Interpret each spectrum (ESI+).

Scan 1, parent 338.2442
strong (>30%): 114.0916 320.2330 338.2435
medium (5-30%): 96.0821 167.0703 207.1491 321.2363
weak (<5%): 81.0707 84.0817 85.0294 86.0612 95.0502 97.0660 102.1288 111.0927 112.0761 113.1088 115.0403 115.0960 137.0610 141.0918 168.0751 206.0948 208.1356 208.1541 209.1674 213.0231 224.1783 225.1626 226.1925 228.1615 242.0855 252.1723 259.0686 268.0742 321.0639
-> Formula candidates: C18H32N3O3+ 0.80. The first would be C18H31N3O3 as [M+H]+. Assuming C18H32N3O3+: peaks explained: 320.2330 C18H30N3O2+, 207.1491 C12H19N2O+, 167.0703 C9H11O3+, 141.0918 C8H13O2+, 114.0916 C6H12NO+, 112.0761 C6H10NO+, 95.0502 C6H7O+, 85.0294 C4H5O2+. RT = 48 s

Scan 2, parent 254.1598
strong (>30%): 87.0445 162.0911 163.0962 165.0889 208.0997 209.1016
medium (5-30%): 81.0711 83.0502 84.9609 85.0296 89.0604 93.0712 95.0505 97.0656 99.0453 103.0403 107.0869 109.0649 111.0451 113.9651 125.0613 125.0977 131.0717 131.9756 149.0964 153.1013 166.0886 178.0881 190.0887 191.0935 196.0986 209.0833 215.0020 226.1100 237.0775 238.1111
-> Ion formula probably C10H24NO6+. RT = 41 s

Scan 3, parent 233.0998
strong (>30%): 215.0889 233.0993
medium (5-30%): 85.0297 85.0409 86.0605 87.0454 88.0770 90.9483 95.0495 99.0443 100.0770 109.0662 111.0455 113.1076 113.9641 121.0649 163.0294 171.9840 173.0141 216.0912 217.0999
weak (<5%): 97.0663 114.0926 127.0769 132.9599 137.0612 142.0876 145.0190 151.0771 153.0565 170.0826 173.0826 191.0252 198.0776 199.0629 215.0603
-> Precursor loses H2O to 215.0889. Small ions: 121.0649 C8H9O+, 113.1076 C6H13N2+, 95.0495 C6H7O+, 86.0605 C4H8NO+. RT = 33 s

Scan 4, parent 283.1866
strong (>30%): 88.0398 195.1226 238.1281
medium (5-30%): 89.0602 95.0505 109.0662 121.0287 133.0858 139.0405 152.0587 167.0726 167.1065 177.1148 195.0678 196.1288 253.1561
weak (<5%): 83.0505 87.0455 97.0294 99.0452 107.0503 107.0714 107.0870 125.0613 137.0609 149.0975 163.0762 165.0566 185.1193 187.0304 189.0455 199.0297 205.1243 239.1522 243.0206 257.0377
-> Formula candidates: C11H27N2O6+ 0.09. Small ions: 89.0602 C4H9O2+. Possible markers: 89.0602 (polyethylene glycol unit). RT = 53 s

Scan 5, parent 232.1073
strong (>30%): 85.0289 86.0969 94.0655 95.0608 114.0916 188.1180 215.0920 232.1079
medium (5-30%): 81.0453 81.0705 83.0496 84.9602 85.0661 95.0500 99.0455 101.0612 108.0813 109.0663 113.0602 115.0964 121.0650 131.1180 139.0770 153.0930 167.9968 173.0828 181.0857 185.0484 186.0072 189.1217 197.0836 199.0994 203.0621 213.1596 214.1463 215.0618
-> Ion formula probably C12H14N3O2+. This spectrum alone may not be enough to confirm it. RT = 46 s.
Assigned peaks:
232.1079 C12H14N3O2+ (precursor)
188.1180 C11H14N3+ (CO2 lost)
181.0857 C8H11N3O2+•
173.0828 C11H11NO+•
121.0650 C8H9O+
113.0602 C6H9O2+
108.0813 C7H10N+
95.0608 C5H7N2+
95.0500 C6H7O+
94.0655 C6H8N+
85.0289 C4H5O2+
83.0496 C5H7O+
81.0705 C6H9+
81.0453 C4H5N2+

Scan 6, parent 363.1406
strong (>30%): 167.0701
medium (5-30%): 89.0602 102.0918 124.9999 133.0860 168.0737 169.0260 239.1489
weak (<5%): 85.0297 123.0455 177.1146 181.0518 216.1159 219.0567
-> Ion C12H28O10P+, likely [M+H]+ of C12H27O10P; structure open. RT = 46 s.
Ranked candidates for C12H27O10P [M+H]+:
45% hexaethylene glycol monophosphate, O=P(O)(O)OCCOCCOCCOCCOCCOCCO
4% bis[2-[2-(2-hydroxyethoxy)ethoxy]ethyl] hydrogen phosphate, O=P(O)(OCCOCCOCCO)OCCOCCOCCO
51% none of these
Assigned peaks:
239.1489 C10H23O6+
169.0260 C4H10O5P+
167.0701 C9H11O3+
133.0860 C6H13O3+
124.9999 C2H6O4P+
89.0602 C4H9O2+

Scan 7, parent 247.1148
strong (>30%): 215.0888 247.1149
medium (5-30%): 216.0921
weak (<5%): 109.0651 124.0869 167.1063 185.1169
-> Formula candidates: C15H19OS+ 0.38; C9H20NaO6+ 0.11. Precursor loses CH4O to 215.0888. RT = 47 s

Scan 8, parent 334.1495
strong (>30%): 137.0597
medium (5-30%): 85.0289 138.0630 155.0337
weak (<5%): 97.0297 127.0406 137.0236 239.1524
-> Likely 2-Hydroxy-4-(2-hydroxyethyl)phenyl-beta-D-glucopyranoside, OCCc1ccc(OC2OC(CO)C(O)C(O)C2O)c(O)c1 or a close isomer (C14H20O8, [M+NH4]+). RT = 40 s.
Ranked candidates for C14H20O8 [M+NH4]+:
11% 2-Hydroxy-4-(2-hydroxyethyl)phenyl-beta-D-glucopyranoside, OCCc1ccc(OC2OC(CO)C(O)C(O)C2O)c(O)c1
8% Hydroxytyrosol 1-O-glucoside, OCC1OC(OCCc2ccc(O)c(O)c2)C(O)C(O)C1O
5% Cimidahurinine, OCCc1ccc(O)c(OC2OC(CO)C(O)C(O)C2O)c1
76% none of these
Assigned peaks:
155.0337 C7H7O4+
137.0597 C8H9O2+
85.0289 C4H5O2+

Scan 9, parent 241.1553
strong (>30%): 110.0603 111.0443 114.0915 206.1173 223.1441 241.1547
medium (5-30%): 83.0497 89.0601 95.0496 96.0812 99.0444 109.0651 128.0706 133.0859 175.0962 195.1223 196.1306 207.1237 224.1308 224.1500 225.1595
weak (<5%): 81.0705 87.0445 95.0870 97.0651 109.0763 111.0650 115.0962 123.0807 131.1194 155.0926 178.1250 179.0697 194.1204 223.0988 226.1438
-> Ion C12H21N2O3+, likely [M+H]+ of C12H20N2O3; structure open. RT = 44 s.
Assigned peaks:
241.1547 C12H21N2O3+ (precursor)
223.1441 C12H19N2O2+ (H2O lost)
206.1173 C12H16NO2+ (H2O + NH3 lost)
128.0706 C6H10NO2+
114.0915 C6H12NO+
111.0443 C6H7O2+
110.0603 C6H8NO+
109.0763 C6H9N2+
109.0651 C7H9O+
99.0444 C5H7O2+
97.0651 C6H9O+
96.0812 C6H10N+
95.0496 C6H7O+
87.0445 C4H7O2+
83.0497 C5H7O+
81.0705 C6H9+

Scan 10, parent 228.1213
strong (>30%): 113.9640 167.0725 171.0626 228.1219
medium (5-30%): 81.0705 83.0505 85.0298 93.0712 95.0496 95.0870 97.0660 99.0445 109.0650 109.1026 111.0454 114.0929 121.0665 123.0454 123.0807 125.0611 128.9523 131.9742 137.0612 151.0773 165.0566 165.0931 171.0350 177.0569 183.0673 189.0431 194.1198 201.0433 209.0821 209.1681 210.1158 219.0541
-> Ion formula C9H19NNaO4+; adduct and structure open. This ion alone may not settle the call. RT = 43 s

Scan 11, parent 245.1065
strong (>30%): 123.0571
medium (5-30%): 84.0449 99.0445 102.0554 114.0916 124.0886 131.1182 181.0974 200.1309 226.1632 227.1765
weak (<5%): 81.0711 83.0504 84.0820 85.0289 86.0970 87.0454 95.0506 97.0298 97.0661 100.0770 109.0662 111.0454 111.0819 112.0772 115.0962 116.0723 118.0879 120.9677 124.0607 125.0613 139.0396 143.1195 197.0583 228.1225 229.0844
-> The ion at 123.0571 would be the monomer if this is a proton-bound dimer. Small ions: 131.1182 C6H15N2O+, 114.0916 C6H12NO+, 102.0554 C4H8NO2+, 99.0445 C5H7O2+, 84.0449 C4H6NO+. RT = 36 s

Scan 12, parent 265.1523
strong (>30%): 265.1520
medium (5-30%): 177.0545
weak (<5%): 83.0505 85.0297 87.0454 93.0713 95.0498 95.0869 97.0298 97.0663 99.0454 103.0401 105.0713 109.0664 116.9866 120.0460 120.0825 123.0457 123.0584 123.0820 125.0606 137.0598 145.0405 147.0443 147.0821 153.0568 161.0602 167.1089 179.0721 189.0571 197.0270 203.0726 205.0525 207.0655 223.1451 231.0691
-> Ion formula C12H22N2NaO3+; adduct and structure open. This ion alone may not settle the call. RT = 37 s

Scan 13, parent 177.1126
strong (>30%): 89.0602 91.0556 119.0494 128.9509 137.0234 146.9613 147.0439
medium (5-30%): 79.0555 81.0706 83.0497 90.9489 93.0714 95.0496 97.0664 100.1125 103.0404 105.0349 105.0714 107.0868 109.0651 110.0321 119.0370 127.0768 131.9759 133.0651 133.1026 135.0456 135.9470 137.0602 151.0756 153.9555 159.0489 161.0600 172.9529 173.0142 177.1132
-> Ion formula probably C8H17O4+. Much of the strong signal is not assigned to this ion. RT = 40 s

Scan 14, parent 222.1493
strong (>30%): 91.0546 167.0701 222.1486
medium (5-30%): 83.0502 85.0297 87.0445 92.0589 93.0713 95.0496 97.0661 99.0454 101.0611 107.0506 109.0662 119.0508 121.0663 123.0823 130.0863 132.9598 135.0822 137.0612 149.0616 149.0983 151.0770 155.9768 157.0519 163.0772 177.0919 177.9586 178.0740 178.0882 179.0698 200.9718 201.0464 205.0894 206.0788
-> Ion formula probably C13H20NO2+. This spectrum alone may not be enough to confirm it. RT = 54 s.
Assigned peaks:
222.1486 C13H20NO2+ (precursor)
177.0919 C11H13O2+ (C2H7N lost)
130.0863 C6H12NO2+ (C7H8 lost)
95.0496 C6H7O+
91.0546 C7H7+
87.0445 C4H7O2+
83.0502 C5H7O+

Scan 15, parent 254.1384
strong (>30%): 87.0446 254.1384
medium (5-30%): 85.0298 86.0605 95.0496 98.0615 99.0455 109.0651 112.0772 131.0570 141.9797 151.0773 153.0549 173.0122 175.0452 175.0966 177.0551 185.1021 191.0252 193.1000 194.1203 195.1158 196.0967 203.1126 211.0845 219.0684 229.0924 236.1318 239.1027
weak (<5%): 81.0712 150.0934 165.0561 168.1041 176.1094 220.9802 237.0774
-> Ion formula probably C13H20NO4+. RT = 33 s

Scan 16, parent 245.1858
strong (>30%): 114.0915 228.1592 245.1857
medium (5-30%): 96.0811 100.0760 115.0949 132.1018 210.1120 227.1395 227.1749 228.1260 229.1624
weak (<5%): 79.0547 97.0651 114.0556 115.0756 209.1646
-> Likely N-(6-aminohexanoyl)-6-aminohexanoic acid, NCCCCCC(=O)NCCCCCC(=O)O (C12H24N2O3, [M+H]+). RT = 54 s.
Ranked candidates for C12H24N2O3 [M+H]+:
73% N-(6-aminohexanoyl)-6-aminohexanoic acid, NCCCCCC(=O)NCCCCCC(=O)O
27% none of these
Assigned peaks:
245.1857 C12H25N2O3+ (precursor)
228.1592 C12H22NO3+ (NH3 lost)
227.1749 C12H23N2O2+ (H2O lost)
132.1018 C6H14NO2+ from *NCCCCCC(=O)O
114.0915 C6H12NO+ from *C(=O)CCCCCN
100.0760 C5H10NO+
96.0811 C6H10N+

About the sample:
Organism listed for the study: Bike
Acquired on: Q Exactive
Preparation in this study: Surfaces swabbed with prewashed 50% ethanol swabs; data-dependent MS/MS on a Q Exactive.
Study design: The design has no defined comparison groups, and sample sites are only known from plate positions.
Setting: bike and helmet surfaces
Material: swab of bike, helmet or lock surface
Extract: 50% ethanol swab
Project: Wide MS Course Human Habitat Group 1
MassIVE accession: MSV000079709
